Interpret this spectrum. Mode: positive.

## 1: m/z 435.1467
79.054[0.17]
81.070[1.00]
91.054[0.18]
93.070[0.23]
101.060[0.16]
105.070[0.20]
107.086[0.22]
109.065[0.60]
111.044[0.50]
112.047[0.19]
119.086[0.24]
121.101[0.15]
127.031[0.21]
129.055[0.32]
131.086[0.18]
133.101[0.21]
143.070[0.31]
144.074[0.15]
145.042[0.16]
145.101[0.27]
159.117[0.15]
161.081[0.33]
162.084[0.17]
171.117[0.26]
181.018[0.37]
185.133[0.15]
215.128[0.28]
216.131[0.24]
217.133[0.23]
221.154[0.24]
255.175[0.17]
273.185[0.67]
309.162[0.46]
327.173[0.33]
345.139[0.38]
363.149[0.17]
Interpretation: Low-mass fragments fit 161.081 C7H13O4+, 143.070 C7H11O3+, 111.044 C6H7O2+, 109.065 C7H9O+, 81.070 C6H9+. No confident formula. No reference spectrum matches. Retention time: 8.9 min.

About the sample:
Source given for the study: environmental samples
Mass spectrometer: Q Exactive
Preparation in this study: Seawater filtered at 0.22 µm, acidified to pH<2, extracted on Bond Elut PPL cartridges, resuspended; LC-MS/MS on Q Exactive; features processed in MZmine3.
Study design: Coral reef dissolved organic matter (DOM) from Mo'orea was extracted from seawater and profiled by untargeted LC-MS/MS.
Method: Q Exactive LC-MS/MS, PPL extract
Setting: coral reef, Mo'orea
Material: seawater DOM (PPL extract)
Data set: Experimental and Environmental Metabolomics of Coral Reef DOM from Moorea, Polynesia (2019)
